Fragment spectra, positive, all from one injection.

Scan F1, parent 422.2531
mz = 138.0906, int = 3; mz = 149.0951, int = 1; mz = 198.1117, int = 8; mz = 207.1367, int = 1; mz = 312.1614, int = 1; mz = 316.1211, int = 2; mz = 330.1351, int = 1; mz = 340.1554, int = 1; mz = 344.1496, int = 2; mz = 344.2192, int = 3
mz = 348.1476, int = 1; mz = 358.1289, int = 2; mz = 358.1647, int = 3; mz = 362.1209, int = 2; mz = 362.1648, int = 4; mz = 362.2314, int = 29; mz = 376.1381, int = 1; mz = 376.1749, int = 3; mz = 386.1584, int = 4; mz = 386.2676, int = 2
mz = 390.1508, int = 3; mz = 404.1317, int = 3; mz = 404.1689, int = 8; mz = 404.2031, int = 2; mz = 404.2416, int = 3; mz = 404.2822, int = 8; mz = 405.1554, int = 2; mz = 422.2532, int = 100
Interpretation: Tentative composition C23H36NO6+. Estimated probability 0.59. Elutes at 4.5 min.
Peaks:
- 422.2532 = C23H36NO6+ (precursor)
- 404.2416 = C23H34NO5+ (H2O lost)
- 362.2314 = C21H32NO4+ (C2H4O2 lost)
- 207.1367 = C13H19O2+
- 198.1117 = C10H16NO3+
- 149.0951 = C10H13O+
- 138.0906 = C8H12NO+

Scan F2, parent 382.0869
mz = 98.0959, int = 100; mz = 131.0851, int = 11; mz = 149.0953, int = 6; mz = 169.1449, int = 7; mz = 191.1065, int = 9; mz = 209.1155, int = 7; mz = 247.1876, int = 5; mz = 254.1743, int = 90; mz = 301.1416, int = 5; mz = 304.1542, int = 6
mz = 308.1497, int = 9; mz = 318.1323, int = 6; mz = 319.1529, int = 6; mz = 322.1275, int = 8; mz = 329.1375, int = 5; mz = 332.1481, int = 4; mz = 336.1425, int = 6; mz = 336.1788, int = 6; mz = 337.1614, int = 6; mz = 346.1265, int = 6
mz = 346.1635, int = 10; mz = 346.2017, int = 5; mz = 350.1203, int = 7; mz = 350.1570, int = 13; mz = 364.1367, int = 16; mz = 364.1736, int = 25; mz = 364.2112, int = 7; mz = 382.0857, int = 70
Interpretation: Low-mass fragments fit 149.0953 C10H13O+, 131.0851 C10H11+, 98.0959 C6H12N+. Elutes at 4.6 min.

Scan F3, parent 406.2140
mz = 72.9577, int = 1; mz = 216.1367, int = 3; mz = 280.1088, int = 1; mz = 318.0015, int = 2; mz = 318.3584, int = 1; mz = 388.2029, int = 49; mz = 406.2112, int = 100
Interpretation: Ion C23H33ClNO3+, likely [M+H]+ of C23H32ClNO3; structure open. Estimated probability 0.82. Elutes at 4.7 min.
Peaks:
- 406.2112 = C23H33ClNO3+ (precursor)
- 388.2029 = C23H31ClNO2+ (H2O lost)
- 216.1367 = C14H18NO+
Structure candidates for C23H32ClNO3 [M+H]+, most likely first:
- halichlorine, CC1C=CC(O)C=C(Cl)CCOC(=O)C2=CCC3CCCC4(CCCC14)N3C2 46%
- other 54%

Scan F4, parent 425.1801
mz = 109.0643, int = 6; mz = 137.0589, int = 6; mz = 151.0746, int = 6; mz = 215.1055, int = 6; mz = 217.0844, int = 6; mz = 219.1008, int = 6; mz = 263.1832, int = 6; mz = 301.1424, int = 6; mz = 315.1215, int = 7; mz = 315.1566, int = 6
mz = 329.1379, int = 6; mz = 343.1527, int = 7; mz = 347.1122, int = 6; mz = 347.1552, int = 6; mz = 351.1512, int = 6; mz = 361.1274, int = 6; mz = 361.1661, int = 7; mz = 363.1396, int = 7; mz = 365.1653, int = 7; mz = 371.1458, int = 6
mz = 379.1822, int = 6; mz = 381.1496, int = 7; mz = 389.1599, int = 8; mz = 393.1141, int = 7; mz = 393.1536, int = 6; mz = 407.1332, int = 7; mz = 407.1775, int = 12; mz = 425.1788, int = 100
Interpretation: Tentative composition C21H29O9+. Estimated probability 0.57. Elutes at 4.8 min.
Peaks:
- 425.1788 = C21H29O9+ (precursor)
- 393.1536 = C20H25O8+ (CH4O lost)
- 361.1274 = C19H21O7+ (C2H8O2 lost)
- 347.1122 = C18H19O7+ (C3H10O2 lost)
- 343.1527 = C20H23O5+ (CH6O4 lost)
- 329.1379 = C19H21O5+ (C2H8O4 lost)
- 315.1215 = C18H19O5+
- 301.1424 = C18H21O4+
- 219.1008 = C13H15O3+
- 217.0844 = C13H13O3+
- 215.1055 = C14H15O2+
- 151.0746 = C9H11O2+
- 137.0589 = C8H9O2+
- 109.0643 = C7H9O+

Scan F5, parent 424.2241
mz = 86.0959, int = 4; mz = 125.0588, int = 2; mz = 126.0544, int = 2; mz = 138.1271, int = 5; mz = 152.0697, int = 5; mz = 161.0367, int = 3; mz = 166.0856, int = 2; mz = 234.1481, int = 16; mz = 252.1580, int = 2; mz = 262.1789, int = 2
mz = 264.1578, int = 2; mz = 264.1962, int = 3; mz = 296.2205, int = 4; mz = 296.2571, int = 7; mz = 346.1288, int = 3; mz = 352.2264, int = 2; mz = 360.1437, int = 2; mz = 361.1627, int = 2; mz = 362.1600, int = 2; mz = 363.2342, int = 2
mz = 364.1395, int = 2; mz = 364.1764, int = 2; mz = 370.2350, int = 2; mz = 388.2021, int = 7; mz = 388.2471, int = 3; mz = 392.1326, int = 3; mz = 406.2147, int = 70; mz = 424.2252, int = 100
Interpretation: Tentative composition C23H35ClNO4+. This scan alone may not settle the call. Elutes at 4.9 min.

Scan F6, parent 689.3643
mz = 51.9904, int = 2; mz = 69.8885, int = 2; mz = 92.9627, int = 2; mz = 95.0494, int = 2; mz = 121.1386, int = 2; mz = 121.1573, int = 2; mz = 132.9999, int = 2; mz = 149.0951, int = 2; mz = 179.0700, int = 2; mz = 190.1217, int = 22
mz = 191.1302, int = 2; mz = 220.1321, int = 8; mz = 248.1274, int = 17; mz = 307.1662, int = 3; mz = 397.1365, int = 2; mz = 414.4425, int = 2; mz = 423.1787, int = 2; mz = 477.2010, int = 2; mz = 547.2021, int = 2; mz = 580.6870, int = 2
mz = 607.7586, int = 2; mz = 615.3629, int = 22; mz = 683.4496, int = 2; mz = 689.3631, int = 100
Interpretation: Formula candidates: C36H53N2O11+ (67% of fragment height). Precursor loses C2H2O3 to 615.3629. Low-mass fragments fit 149.0951 C10H13O+. Elutes at 5.1 min.

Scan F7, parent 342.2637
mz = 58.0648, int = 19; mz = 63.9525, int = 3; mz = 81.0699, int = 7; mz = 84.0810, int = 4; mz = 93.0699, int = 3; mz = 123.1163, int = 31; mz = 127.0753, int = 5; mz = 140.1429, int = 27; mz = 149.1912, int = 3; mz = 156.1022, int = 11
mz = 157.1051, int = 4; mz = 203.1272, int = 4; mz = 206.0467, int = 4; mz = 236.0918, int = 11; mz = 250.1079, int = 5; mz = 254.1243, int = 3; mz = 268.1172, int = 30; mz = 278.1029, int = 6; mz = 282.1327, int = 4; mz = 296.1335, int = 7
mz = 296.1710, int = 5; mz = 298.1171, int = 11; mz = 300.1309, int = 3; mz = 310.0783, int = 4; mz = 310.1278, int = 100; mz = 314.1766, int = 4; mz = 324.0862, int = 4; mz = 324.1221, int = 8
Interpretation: Low-mass fragments fit 140.1429 C9H18N+, 123.1163 C9H15+, 81.0699 C6H9+, 58.0648 C3H8N+. Elutes at 5.1 min.

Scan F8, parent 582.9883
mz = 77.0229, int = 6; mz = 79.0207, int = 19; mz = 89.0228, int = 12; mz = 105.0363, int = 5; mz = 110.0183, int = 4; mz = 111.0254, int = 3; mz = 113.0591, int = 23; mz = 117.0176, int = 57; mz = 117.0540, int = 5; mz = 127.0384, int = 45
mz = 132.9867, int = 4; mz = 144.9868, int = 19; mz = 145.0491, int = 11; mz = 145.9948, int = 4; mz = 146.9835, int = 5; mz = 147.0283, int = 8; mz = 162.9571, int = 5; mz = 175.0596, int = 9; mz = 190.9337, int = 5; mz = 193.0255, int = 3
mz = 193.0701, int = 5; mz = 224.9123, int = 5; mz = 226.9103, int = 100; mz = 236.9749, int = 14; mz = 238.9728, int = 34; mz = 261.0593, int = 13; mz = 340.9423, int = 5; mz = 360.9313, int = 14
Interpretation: Low-mass fragments fit 147.0283 C5H7O5+, 145.0491 C6H9O4+, 127.0384 C6H7O3+, 117.0540 C5H9O3+, 117.0176 C4H5O4+, 113.0591 C6H9O2+, 89.0228 C3H5O3+, 77.0229 C2H5O3+. Elutes at 5.3 min.

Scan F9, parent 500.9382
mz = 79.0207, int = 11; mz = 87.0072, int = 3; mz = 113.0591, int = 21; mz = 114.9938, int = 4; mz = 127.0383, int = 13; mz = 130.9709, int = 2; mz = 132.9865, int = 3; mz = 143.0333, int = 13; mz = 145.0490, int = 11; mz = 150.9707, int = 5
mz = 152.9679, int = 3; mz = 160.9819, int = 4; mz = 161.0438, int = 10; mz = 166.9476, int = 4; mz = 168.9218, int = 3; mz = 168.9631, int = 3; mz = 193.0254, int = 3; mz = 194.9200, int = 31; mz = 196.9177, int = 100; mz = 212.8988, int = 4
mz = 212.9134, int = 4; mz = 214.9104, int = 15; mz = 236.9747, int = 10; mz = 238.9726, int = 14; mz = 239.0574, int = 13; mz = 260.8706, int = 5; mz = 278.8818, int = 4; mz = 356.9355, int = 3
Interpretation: Reads as inorganic or metal-containing ion. Estimated probability 0.80. Elutes at 5.3 min.

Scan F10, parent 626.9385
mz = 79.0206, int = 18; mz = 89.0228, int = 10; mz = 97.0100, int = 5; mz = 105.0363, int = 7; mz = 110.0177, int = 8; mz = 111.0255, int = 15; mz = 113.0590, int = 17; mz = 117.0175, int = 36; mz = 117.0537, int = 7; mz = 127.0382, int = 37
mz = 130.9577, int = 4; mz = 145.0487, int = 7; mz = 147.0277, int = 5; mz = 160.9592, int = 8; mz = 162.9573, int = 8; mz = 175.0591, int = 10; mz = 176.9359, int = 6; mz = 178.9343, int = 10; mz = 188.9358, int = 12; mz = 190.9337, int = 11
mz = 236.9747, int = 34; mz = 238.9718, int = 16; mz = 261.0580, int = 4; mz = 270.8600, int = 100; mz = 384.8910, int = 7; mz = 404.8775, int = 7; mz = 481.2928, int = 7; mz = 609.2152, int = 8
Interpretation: Low-mass fragments fit 127.0382 C6H7O3+, 117.0537 C5H9O3+, 117.0175 C4H5O4+, 113.0590 C6H9O2+, 89.0228 C3H5O3+. Elutes at 5.4 min.

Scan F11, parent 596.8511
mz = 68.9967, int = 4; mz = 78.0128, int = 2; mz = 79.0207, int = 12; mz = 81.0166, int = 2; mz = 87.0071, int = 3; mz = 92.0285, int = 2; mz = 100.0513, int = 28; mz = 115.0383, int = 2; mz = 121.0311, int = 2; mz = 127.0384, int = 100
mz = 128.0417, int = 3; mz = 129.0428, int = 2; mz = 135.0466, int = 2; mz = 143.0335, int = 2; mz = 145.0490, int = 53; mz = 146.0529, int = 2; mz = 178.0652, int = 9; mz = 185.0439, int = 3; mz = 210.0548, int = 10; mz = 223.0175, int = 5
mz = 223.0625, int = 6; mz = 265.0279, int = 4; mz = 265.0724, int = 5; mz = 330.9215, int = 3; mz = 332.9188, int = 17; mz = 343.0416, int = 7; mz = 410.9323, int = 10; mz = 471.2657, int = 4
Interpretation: Low-mass fragments fit 145.0490 C6H9O4+, 127.0384 C6H7O3+. Elutes at 5.4 min.

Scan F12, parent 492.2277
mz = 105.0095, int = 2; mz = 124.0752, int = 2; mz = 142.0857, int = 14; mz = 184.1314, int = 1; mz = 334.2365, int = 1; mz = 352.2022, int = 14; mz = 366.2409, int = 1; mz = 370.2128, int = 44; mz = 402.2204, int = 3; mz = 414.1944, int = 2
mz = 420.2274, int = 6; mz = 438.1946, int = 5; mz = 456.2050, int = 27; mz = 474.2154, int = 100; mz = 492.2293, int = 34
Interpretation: Formula candidates: C28H36ClNNaO3+ (93% of fragment height). Precursor loses H2O to 474.2154, 2 H2O to 456.2050. Low-mass fragments fit 142.0857 C7H12NO2+. Elutes at 5.6 min.

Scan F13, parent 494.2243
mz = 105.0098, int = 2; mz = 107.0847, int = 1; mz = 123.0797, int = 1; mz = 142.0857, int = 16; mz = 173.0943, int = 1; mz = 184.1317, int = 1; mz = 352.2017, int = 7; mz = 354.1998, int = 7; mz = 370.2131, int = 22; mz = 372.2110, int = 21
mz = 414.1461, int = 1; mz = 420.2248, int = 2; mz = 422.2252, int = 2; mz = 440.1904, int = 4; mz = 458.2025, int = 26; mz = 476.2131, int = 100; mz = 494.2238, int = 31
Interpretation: Formula candidates: C25H33N3NaO6+ (92% of fragment height). Precursor loses H2O to 476.2131, 2 H2O to 458.2025. Low-mass fragments fit 142.0857 C7H12NO2+. Elutes at 5.6 min.

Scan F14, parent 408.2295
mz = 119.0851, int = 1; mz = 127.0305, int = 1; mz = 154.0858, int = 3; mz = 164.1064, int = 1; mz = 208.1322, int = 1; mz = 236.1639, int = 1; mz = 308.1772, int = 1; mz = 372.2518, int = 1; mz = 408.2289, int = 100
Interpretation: Tentative composition C23H35ClNO3+. Another ion of the same compound would help confirm this. Estimated probability 0.60. Elutes at 5.6 min.
Peaks:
- 408.2289 = C23H35ClNO3+ (precursor)
- 372.2518 = C23H34NO3+ (HCl lost)
- 308.1772 = C18H27ClNO+
- 236.1639 = C14H22NO2+
- 208.1322 = C12H18NO2+
- 164.1064 = C10H14NO+
- 154.0858 = C8H12NO2+
- 127.0305 = C7H8Cl+
- 119.0851 = C9H11+

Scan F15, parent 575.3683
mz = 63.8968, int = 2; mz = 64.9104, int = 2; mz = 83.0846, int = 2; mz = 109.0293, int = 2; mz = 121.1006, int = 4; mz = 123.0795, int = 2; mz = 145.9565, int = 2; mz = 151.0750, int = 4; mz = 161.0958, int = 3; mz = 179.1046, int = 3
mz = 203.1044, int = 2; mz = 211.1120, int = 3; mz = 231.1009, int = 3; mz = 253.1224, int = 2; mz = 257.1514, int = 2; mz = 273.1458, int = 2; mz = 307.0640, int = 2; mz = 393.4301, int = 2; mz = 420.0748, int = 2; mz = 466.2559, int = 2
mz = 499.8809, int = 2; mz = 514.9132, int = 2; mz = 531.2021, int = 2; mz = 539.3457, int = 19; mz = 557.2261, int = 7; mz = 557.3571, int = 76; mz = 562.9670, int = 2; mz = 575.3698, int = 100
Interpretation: Precursor loses H2O to 557.3571, 2 H2O to 539.3457. Low-mass fragments fit 151.0750 C9H11O2+, 121.1006 C9H13+. Elutes at 5.8 min.

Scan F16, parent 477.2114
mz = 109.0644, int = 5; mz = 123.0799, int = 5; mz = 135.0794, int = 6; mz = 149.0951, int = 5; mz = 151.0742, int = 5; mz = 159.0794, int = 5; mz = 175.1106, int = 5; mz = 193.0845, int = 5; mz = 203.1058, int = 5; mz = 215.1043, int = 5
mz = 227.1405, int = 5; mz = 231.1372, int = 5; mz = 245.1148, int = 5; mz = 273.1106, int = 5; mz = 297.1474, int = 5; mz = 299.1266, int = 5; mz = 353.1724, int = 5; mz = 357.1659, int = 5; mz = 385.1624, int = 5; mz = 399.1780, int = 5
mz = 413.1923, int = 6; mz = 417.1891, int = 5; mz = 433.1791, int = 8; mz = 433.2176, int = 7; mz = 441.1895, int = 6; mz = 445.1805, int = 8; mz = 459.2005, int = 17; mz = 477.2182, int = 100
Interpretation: Precursor loses 2 H2O to 441.1895, C2H4O2 to 417.1891, C6H12O6 to 297.1474. Low-mass fragments fit 159.0794 C11H11O+, 149.0951 C10H13O+, 123.0799 C8H11O+, 109.0644 C7H9O+. Elutes at 5.8 min.

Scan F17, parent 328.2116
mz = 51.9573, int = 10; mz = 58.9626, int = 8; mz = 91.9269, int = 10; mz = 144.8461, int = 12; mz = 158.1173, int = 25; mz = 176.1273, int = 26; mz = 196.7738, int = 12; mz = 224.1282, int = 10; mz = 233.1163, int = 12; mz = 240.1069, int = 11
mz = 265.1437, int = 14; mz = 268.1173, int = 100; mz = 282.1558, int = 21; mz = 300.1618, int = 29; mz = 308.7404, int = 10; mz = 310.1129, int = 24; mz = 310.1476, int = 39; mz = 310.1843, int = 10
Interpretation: Tentative composition C17H30NO5+. This scan alone may not settle the call. Elutes at 5.8 min.

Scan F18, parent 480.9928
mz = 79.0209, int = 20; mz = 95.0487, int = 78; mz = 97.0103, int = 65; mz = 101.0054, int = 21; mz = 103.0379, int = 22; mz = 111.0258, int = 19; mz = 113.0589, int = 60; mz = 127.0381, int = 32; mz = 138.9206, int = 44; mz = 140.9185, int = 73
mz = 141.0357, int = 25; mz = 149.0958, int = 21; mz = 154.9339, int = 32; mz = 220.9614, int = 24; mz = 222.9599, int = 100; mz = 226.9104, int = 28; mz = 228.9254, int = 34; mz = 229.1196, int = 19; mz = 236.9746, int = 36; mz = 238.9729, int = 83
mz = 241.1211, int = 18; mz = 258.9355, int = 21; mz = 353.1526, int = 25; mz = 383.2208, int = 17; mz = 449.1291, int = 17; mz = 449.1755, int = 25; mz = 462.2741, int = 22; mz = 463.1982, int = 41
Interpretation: Low-mass fragments fit 149.0958 C10H13O+, 127.0381 C6H7O3+, 113.0589 C6H9O2+, 95.0487 C6H7O+. Elutes at 5.9 min.

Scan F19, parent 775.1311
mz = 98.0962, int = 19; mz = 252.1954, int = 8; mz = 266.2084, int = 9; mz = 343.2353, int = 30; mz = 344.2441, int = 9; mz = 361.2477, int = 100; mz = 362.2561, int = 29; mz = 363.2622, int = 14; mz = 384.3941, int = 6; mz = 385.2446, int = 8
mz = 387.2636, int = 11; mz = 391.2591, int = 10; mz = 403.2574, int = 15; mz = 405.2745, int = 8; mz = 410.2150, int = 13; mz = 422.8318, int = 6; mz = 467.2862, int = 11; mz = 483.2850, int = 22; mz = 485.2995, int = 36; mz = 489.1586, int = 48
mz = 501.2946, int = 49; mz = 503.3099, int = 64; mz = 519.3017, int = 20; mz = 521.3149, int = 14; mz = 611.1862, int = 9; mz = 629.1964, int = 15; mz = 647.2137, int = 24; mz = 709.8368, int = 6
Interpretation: Low-mass fragments fit 98.0962 C6H12N+. Elutes at 6.0 min.

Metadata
Source given for the study: environmental samples
Mass spectrometer: LTQ Orbitrap Elite
Sample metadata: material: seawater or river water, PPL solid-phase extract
Title: IB2020 Ocean-Air transport Non-targted MS/MS pos/neg mode (Full Dataset)
